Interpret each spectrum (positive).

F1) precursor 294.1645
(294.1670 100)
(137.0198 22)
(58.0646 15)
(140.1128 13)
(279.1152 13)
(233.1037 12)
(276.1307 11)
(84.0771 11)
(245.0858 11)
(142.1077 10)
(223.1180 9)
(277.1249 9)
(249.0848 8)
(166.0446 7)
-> By mass alone: 58.0646 C3H8N+. Eluted at 1.8 min.

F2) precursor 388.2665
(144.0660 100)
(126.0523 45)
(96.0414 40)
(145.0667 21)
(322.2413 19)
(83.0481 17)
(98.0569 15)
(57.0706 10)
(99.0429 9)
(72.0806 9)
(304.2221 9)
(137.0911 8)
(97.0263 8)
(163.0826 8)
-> By mass alone: 72.0806 C4H10N+, 57.0706 C4H9+. Eluted at 1.9 min.

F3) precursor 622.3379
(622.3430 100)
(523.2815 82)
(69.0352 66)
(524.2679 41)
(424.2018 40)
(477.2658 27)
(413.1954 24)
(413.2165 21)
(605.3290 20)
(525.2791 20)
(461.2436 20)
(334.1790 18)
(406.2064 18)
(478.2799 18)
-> Ion formula probably C28H49N5NaO9+. This ion alone may not settle the call. Eluted at 1.9 min.

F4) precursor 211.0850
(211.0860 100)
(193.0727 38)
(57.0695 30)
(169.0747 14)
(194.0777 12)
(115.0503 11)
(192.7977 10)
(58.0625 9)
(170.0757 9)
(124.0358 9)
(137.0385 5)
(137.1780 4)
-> Ion formula probably C13H11N2O+. This scan alone may not settle the call. Eluted at 1.9 min.

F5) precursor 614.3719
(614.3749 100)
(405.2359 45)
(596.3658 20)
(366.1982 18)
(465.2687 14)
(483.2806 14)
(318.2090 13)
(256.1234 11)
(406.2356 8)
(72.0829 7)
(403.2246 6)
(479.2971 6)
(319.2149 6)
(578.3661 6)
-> C29H52N5O9+; most likely C29H51N5O9 as [M+H]+. No structure assigned. Eluted at 2.0 min.
Candidates for C29H51N5O9 [M+H]+, with the chance of each: Stephensiolide B, CCCCCCCC(=O)NC1C(=O)NC(CO)C(=O)NC(CO)C(=O)NC(C(C)C)C(=O)NC(C(C)CC)C(=O)OC1C: 0.15 | none of these: 0.85
Annotated peaks: 614.3749 C29H52N5O9+ precursor | 596.3658 C29H50N5O8+ | 256.1234 C6H18N5O6+

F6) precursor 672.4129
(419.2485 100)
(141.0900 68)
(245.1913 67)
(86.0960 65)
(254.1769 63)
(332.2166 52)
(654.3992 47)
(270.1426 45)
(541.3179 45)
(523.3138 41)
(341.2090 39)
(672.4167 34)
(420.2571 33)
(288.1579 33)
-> Ion formula probably C32H58N5O10+. This ion alone may not settle the call. Eluted at 2.1 min.
Annotated peaks: 672.4167 C32H58N5O10+ precursor | 654.3992 C32H56N5O9+ | 541.3179 C26H45N4O8+ | 332.2166 C15H30N3O5+ | 288.1579 C17H22NO3+ | 245.1913 C17H25O+ | 141.0900 C8H13O2+ | 86.0960 C5H12N+

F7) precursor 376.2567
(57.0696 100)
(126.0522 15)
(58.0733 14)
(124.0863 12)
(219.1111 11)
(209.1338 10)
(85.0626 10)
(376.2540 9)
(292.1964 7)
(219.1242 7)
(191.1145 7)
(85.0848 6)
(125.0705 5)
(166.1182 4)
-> C21H34N3O3+; most likely C21H33N3O3 as [M+H]+. No structure assigned. Eluted at 2.1 min.
Candidates for C21H33N3O3 [M+H]+, with the chance of each: CC(C)(C)C(=O)Nc1cc(NC(=O)C(C)(C)C)cc(NC(=O)C(C)(C)C)c1: 0.27 | none of these: 0.73
Annotated peaks: 376.2540 C21H34N3O3+ precursor | 219.1111 C12H15N2O2+ | 166.1182 C5H16N3O3+ | 125.0705 C6H9N2O+ | 124.0863 C6H10N3+ | 57.0696 C4H9+

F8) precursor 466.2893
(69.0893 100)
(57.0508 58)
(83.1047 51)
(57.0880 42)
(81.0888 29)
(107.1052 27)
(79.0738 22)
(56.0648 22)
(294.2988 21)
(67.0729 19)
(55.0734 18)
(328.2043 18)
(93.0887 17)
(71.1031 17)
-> Ion formula probably C22H45NO7P+. This scan alone may not settle the call. Some main peaks are unassigned, so the spectrum may be mixed. Eluted at 2.2 min.

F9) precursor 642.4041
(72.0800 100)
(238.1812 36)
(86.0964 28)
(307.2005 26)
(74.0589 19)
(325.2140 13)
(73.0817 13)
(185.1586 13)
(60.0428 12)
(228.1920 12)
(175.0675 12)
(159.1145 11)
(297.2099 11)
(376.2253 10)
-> Ion formula probably C31H56N5O9+. Eluted at 2.2 min.
Candidates for C31H55N5O9 [M+H]+, with the chance of each: Stephensiolide D, CCCCCCCCCC(=O)NC1C(=O)NC(CO)C(=O)NC(CO)C(=O)NC(C(C)C)C(=O)NC(C(C)CC)C(=O)OC1C: 0.38 | none of these: 0.62
Annotated peaks: 376.2253 C20H30N3O4+ | 307.2005 C17H27N2O3+ | 297.2099 C11H29N4O5+ | 238.1812 C14H24NO2+ | 86.0964 C5H12N+ | 74.0589 C3H8NO+ | 72.0800 C4H10N+

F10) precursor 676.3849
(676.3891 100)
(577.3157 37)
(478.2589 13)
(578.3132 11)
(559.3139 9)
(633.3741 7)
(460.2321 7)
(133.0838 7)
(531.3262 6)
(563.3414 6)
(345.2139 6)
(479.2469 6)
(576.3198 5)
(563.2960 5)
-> Ion formula probably C32H55N5NaO9+. This ion alone may not settle the call. Eluted at 2.2 min.

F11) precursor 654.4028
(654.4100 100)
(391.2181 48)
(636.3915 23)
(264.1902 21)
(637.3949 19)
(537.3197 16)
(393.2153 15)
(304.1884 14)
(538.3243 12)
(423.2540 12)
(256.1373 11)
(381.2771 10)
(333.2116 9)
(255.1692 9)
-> C32H56N5O9+; most likely C32H55N5O9 as [M+H]+. No structure assigned. Eluted at 2.2 min.
Candidates for C32H55N5O9 [M+H]+, with the chance of each: Stephensiolide E, CCCCCCC=CCCCC(=O)NC1C(=O)NC(CO)C(=O)NC(CO)C(=O)NC(C(C)C)C(=O)NC(C(C)C)C(=O)OC1C: 0.38 | none of these: 0.62
Annotated peaks: 654.4100 C32H56N5O9+ precursor | 636.3915 C32H54N5O8+ | 537.3197 C28H45N2O8+ | 423.2540 C20H39O9+ | 393.2153 C19H29N4O5+ | 333.2116 C14H29N4O5+ | 264.1902 C11H26N3O4+ | 255.1692 C13H23N2O3+

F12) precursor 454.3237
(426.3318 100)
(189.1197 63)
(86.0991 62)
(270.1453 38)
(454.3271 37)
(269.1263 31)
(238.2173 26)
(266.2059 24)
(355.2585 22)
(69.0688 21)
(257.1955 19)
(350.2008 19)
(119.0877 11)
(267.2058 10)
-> Ion formula probably C24H44N3O5+. This scan alone may not settle the call. Eluted at 2.3 min.
Annotated peaks: 454.3271 C24H44N3O5+ precursor | 426.3318 C23H44N3O4+ | 355.2585 C19H35N2O4+ | 270.1453 C12H20N3O4+ | 267.2058 C15H27N2O2+ | 266.2059 C11H28N3O4+ | 238.2173 C15H28NO+ | 69.0688 C5H9+

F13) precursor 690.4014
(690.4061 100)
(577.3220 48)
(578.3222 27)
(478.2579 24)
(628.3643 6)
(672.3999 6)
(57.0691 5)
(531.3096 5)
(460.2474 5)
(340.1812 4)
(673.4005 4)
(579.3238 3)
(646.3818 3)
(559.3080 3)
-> C33H57N5NaO9+; most likely C33H57N5O9 as [M+Na]+. No structure assigned. This scan alone may not settle the call. Eluted at 2.3 min.
Candidates for C33H57N5O9 [M+Na]+, with the chance of each: Stephensiolide F, CCCCCCC=CCCCC(=O)NC1C(=O)NC(CO)C(=O)NC(CO)C(=O)NC(C(C)C)C(=O)NC(C(C)CC)C(=O)OC1C: 0.24 | none of these: 0.76
Annotated peaks: 690.4061 C33H57N5NaO9+ precursor | 57.0691 C4H9+

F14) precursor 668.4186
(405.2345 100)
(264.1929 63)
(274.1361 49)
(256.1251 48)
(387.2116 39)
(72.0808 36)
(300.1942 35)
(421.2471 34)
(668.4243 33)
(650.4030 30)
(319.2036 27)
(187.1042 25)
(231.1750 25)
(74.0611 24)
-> Ion formula probably C33H58N5O9+. Eluted at 2.3 min.
Candidates for C33H57N5O9 [M+H]+, with the chance of each: Stephensiolide F, CCCCCCC=CCCCC(=O)NC1C(=O)NC(CO)C(=O)NC(CO)C(=O)NC(C(C)C)C(=O)NC(C(C)CC)C(=O)OC1C: 0.31 | none of these: 0.69
Annotated peaks: 668.4243 C33H58N5O9+ precursor | 421.2471 C21H33N4O5+ | 300.1942 C19H26NO2+ | 256.1251 C6H18N5O6+ | 231.1750 C16H23O+ | 74.0611 C3H8NO+ | 72.0808 C4H10N+

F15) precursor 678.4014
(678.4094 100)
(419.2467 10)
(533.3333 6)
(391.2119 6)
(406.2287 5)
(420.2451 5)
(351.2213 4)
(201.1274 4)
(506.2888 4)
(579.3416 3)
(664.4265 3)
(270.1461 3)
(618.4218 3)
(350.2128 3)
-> Ion formula probably C32H57N5NaO9+. This ion alone may not settle the call. Eluted at 2.4 min.
Annotated peaks: 678.4094 C32H57N5NaO9+ precursor | 579.3416 C29H47N4O8+ | 201.1274 C14H17O+

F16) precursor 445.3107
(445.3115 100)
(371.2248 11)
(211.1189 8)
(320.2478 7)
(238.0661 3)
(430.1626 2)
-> Ion formula probably C22H46NaO7+. This ion alone may not settle the call. Eluted at 2.4 min.

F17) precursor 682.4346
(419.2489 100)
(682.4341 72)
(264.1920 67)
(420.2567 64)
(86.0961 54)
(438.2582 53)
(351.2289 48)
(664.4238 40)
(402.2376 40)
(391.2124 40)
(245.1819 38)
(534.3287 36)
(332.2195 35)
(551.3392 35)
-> Ion formula probably C34H60N5O9+. This scan alone may not settle the call. Eluted at 2.4 min.
Candidates for C34H59N5O9 [M+H]+, with the chance of each: Stephensiolide H, CCCCCCCC=CCCCC(=O)NC1C(=O)NC(CO)C(=O)NC(CO)C(=O)NC(C(C)C)C(=O)NC(C(C)CC)C(=O)OC1C: 0.27 | none of these: 0.73
Annotated peaks: 682.4341 C34H60N5O9+ precursor | 664.4238 C34H58N5O8+ | 551.3392 C28H47N4O7+ | 402.2376 C22H32N3O4+ | 391.2124 C22H31O6+ | 264.1920 C11H26N3O4+ | 86.0961 C5H12N+

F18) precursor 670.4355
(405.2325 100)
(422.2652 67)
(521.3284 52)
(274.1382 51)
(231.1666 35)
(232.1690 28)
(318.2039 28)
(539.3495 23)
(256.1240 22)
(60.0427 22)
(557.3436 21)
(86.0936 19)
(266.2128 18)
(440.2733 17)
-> C33H60N5O9+; most likely C33H59N5O9 as [M+H]+. No structure assigned. Eluted at 2.4 min.
Candidates for C33H59N5O9 [M+H]+, with the chance of each: Stephensiolide I, CCCCCCCCCCCC(=O)NC1C(=O)NC(CO)C(=O)NC(CO)C(=O)NC(C(C)C)C(=O)NC(C(C)CC)C(=O)OC1C: 0.43 | none of these: 0.57
Annotated peaks: 557.3436 C28H49N2O9+ | 539.3495 C32H47N2O5+ | 521.3284 C27H45N4O6+ | 422.2652 C22H36N3O5+ | 405.2325 C17H33N4O7+ | 274.1382 C11H20N3O5+ | 266.2128 C16H28NO2+ | 256.1240 C6H18N5O6+ | 232.1690 C15H22NO+

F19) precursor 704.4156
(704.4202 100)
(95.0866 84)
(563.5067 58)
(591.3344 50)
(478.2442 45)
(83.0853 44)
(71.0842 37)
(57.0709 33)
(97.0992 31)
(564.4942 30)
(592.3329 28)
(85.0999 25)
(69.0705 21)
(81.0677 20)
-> Ion formula probably C34H59N5NaO9+. This ion alone may not settle the call. Eluted at 2.4 min.
Annotated peaks: 704.4202 C34H59N5NaO9+ precursor | 97.0992 C7H13+ | 95.0866 C7H11+ | 85.0999 C6H13+ | 83.0853 C6H11+ | 71.0842 C5H11+ | 69.0705 C5H9+ | 57.0709 C4H9+

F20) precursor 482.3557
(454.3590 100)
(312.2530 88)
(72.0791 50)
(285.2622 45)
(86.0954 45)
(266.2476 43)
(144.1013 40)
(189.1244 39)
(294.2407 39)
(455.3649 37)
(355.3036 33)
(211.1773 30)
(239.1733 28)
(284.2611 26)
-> C26H48N3O5+; most likely C26H47N3O5 as [M+H]+. No structure assigned. This scan alone may not settle the call. Eluted at 2.4 min.
Annotated peaks: 454.3590 C25H48N3O4+ | 312.2530 C18H34NO3+ | 266.2476 C17H32NO+ | 239.1733 C13H23N2O2+ | 189.1244 C8H17N2O3+ | 144.1013 C7H14NO2+ | 86.0954 C5H12N+ | 72.0791 C4H10N+

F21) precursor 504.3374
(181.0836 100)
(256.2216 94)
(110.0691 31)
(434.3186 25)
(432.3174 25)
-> C26H47N3NaO5+; most likely C26H47N3O5 as [M+Na]+. No structure assigned. This ion alone may not settle the call. Eluted at 2.5 min.
Annotated peaks: 434.3186 C24H45NNaO4+ | 110.0691 C3H9N3Na+

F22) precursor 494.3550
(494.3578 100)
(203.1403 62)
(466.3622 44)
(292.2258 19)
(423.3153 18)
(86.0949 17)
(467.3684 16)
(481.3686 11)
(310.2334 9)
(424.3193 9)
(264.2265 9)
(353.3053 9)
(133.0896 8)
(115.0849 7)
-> C27H48N3O5+; most likely C27H47N3O5 as [M+H]+. No structure assigned. This scan alone may not settle the call. Eluted at 2.5 min.
Annotated peaks: 494.3578 C27H48N3O5+ precursor | 466.3622 C26H48N3O4+ | 424.3193 C23H42N3O4+ | 353.3053 C22H41O3+ | 310.2334 C13H32N3O5+ | 292.2258 C18H30NO2+ | 264.2265 C12H30N3O3+ | 115.0849 C5H11N2O+ | 86.0949 C5H12N+

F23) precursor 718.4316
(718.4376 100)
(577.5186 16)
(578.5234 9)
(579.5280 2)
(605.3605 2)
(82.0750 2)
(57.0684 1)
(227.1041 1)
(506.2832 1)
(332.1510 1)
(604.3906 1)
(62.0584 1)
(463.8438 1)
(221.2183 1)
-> Ion formula probably C35H61N5NaO9+. This ion alone may not settle the call. Eluted at 2.5 min.

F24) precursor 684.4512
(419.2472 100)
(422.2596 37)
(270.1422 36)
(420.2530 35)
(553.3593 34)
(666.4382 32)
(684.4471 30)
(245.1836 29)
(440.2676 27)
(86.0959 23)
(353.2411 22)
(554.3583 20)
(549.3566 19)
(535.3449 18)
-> Ion formula probably C34H62N5O9+. Eluted at 2.5 min.
Candidates for C34H61N5O9 [M+H]+, with the chance of each: Stephensiolide K, CCCCCCCCCCCC(=O)NC1C(=O)NC(CO)C(=O)NC(CO)C(=O)NC(C(C)CC)C(=O)NC(C(C)CC)C(=O)OC1C: 0.31 | CCCCCCCCC1OC(=O)CN=C(O)C(C(C)O)N=C(O)C(CO)N=C(O)C(C(C)CC)N=C(O)C(CC(C)C)N(C)C(=O)C1C: 0.19 | CCCCCCCC1OC(=O)C(C(C)CC)NC(=O)C(CC(C)C)NC(=O)C(C(C)O)NC(=O)C(CO)NC(=O)C(CC(C)C)NC1=O: 0.04 | none of these: 0.46
Annotated peaks: 684.4471 C34H62N5O9+ precursor | 666.4382 C34H60N5O8+ | 549.3566 C30H49N2O7+ | 535.3449 C28H47N4O6+ | 440.2676 C17H38N5O8+ | 419.2472 C18H35N4O7+ | 86.0959 C5H12N+

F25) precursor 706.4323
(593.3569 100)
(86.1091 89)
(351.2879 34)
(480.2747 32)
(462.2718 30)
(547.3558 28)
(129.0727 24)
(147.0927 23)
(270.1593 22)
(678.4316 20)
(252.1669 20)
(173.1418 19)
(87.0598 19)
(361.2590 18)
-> C34H61N5NaO9+; most likely C34H61N5O9 as [M+Na]+. No structure assigned. Class: Peptidomimetics. This scan alone may not settle the call. Eluted at 2.5 min.
Candidates for C34H61N5O9 [M+Na]+, with the chance of each: Stephensiolide K, CCCCCCCCCCCC(=O)NC1C(=O)NC(CO)C(=O)NC(CO)C(=O)NC(C(C)CC)C(=O)NC(C(C)CC)C(=O)OC1C: 0.17 | CCCCCCC1CC(=O)NC(CC(C)C)C(=O)NC(CO)C(=O)NC(C(C)O)C(=O)NC(CC(C)C)C(=O)NC(C(C)CC)C(=O)O1 (in silico): 0.03 | none of these: 0.80
Annotated peaks: 147.0927 C9H11N2+

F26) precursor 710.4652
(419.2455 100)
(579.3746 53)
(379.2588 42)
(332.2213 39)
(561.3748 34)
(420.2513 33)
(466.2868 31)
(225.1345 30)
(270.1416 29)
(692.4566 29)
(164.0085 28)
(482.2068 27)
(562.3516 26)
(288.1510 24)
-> Losses from the precursor: H2O to 692.4566. Eluted at 2.6 min.

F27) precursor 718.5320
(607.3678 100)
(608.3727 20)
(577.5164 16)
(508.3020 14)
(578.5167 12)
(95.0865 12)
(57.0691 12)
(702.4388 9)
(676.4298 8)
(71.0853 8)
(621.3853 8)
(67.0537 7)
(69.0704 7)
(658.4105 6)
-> Ion formula probably C39H77NO8P+. Some main peaks are unassigned, so the spectrum may be mixed. Eluted at 2.6 min.

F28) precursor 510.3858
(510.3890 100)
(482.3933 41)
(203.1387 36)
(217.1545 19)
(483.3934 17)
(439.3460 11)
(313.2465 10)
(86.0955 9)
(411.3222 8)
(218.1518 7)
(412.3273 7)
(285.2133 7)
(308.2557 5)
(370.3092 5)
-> Losses from the precursor: CO to 482.3933. By mass alone: 86.0955 C5H12N+. Commonly read as 86.0955 (leucine or isoleucine immonium), though other structures fit. Eluted at 2.6 min.

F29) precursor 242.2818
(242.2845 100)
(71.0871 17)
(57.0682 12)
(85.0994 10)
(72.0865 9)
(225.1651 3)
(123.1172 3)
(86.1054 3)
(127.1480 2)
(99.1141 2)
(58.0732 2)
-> The ion is C16H36N+. This scan alone may not settle the call. Eluted at 2.6 min.

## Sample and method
Species: Antarctic bacteria
MS platform: Agilent QTOF
Study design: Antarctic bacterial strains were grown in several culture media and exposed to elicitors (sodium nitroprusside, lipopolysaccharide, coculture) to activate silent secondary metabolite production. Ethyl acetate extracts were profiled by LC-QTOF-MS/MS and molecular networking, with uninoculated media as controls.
Run details: medium: R2YE; treatment: sodium nitroprusside (SNP)
Data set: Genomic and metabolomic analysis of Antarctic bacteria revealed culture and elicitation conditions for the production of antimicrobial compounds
Keywords: Metabolome, Antarctic, Bacteria
Accession: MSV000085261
